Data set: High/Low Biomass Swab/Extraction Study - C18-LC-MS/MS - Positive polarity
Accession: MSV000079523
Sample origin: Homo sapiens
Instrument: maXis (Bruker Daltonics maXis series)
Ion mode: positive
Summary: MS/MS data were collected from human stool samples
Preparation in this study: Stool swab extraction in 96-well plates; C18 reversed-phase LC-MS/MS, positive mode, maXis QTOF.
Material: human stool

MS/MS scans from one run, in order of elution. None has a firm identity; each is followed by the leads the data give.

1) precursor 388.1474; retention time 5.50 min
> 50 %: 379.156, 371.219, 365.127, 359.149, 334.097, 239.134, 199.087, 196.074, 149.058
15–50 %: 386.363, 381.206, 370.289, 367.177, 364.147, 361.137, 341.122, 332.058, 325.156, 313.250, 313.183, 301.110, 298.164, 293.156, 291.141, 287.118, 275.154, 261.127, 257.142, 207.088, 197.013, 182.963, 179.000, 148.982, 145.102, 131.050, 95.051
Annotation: Losses from the precursor: HCN to 361.137. Fragments with one fitting formula: 145.102 C11H13+. Formula: undetermined. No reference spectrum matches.

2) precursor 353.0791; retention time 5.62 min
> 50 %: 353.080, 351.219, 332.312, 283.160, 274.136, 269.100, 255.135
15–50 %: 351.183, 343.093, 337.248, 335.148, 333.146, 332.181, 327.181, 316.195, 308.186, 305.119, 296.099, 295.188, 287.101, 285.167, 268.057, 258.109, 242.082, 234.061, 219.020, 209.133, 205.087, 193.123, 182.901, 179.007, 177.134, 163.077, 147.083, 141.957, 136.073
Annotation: Tentative composition C18H18KO5+. Another ion of the same compound would help confirm this. Some main peaks are unassigned, so the spectrum may be mixed.

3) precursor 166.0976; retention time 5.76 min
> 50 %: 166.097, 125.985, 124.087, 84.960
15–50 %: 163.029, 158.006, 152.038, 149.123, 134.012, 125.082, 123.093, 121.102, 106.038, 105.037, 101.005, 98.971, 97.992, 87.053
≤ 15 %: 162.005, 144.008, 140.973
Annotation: Losses from the precursor: C2H2O to 124.087. Fragments with one fitting formula: 123.093 C7H11N2+. Formula: undetermined. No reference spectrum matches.

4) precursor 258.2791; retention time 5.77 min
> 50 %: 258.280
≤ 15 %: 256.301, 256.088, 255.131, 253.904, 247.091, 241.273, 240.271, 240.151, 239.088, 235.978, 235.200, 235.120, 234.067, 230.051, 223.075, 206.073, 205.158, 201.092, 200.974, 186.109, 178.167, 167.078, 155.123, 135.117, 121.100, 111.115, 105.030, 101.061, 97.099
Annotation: Tentative composition C16H36NO+.

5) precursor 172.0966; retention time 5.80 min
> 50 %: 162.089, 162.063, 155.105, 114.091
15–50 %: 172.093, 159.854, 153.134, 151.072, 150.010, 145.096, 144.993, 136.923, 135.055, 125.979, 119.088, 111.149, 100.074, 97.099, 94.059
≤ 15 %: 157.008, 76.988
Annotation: Tentative composition C8H14NO3+. A better scan would help confirm this. Some main peaks are unassigned, so the spectrum may be mixed.

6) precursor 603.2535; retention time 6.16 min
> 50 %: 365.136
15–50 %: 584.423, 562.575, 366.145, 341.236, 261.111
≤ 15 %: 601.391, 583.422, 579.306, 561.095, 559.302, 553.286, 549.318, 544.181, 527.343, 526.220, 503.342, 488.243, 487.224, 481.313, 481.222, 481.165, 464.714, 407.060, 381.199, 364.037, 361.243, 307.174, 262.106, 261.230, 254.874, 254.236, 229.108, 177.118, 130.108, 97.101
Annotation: Losses from the precursor: C3H9N to 544.181. Fragments with one fitting formula: 97.101 C7H13+. Formula: undetermined. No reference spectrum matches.

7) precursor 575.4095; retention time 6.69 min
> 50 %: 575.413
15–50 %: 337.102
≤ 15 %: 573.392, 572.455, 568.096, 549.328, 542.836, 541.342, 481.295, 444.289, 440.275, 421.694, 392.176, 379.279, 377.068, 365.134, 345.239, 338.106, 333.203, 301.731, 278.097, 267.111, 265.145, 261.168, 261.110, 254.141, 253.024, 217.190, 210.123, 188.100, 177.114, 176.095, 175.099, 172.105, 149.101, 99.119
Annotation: Tentative composition C29H60NaO9+. Another ion of the same compound would help confirm this.

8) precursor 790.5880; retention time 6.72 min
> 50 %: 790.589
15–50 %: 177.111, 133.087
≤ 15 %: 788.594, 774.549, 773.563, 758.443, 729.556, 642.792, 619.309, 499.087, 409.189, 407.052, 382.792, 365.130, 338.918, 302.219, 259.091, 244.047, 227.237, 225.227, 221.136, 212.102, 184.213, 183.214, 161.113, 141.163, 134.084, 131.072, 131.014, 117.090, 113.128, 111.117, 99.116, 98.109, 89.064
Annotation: Losses from the precursor: NH3 to 773.563. Fragments with one fitting formula: 141.163 C10H21+, 111.117 C8H15+, 99.116 C7H15+. Formula: undetermined. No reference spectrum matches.

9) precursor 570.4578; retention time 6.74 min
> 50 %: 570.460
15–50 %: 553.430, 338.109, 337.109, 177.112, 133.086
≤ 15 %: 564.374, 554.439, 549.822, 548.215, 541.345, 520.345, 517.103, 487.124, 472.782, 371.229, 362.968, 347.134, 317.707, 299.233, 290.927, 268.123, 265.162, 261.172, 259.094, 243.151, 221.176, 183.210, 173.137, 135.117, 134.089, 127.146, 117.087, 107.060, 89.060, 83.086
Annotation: Ion formula C29H64NO9+; adduct and structure open. A better scan would help confirm this.

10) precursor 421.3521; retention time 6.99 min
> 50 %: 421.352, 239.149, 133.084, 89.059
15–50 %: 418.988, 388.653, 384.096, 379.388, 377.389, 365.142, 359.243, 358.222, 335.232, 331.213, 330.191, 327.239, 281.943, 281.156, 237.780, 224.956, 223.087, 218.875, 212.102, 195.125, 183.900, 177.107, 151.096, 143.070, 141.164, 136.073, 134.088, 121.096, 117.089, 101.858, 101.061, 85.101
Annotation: C23H49O6+; most likely C23H48O6 as [M+H]+. No structure assigned. Some main peaks are unassigned, so the spectrum may be mixed.

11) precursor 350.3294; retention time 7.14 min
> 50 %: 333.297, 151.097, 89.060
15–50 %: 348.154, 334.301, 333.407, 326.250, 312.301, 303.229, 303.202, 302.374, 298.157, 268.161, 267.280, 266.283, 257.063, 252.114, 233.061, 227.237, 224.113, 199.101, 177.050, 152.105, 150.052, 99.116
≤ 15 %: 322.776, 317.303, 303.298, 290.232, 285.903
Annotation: Fragments with one fitting formula: 99.116 C7H15+, 89.060 C4H9O2+. Formula: undetermined. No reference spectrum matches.

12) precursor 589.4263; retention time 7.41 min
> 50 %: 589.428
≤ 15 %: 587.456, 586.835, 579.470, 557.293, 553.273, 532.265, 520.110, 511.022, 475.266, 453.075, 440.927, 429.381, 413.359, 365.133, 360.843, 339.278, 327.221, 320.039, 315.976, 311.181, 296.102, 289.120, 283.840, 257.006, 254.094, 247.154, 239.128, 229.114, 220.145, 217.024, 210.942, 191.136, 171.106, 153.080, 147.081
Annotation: Tentative composition C30H62NaO9+. Another ion of the same compound would help confirm this.

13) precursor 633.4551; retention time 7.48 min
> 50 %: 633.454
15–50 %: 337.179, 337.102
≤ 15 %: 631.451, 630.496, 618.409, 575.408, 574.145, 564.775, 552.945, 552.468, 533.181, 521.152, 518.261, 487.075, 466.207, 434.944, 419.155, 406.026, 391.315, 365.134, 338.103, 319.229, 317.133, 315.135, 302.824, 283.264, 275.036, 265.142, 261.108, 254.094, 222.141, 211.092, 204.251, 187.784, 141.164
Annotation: Tentative composition C32H66NaO10+. Another ion of the same compound would help confirm this.

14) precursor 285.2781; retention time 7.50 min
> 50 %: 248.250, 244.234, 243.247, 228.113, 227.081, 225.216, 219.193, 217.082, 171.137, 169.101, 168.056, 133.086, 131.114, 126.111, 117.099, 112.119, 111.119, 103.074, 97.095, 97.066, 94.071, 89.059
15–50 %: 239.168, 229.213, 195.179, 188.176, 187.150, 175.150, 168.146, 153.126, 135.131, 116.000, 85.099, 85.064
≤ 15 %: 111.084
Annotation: Fragments with one fitting formula: 89.059 C4H9O2+. Formula: undetermined. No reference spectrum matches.

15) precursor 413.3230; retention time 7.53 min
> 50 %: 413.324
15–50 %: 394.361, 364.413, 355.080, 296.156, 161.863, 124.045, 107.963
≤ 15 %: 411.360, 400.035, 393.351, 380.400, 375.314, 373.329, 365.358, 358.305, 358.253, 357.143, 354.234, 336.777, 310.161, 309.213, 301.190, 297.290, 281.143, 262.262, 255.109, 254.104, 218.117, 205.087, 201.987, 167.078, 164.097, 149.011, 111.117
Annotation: Ion formula C22H46NaO5+; adduct and structure open. Another ion of the same compound would help confirm this. Some main peaks are unassigned, so the spectrum may be mixed.

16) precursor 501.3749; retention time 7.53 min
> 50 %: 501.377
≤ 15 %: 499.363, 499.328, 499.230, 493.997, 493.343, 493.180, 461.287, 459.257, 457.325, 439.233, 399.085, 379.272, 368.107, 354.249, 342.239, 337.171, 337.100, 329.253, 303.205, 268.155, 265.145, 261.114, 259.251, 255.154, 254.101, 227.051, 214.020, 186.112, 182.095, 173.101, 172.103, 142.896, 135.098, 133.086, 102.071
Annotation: Ion formula C26H54NaO7+; adduct and structure open. Another ion of the same compound would help confirm this.
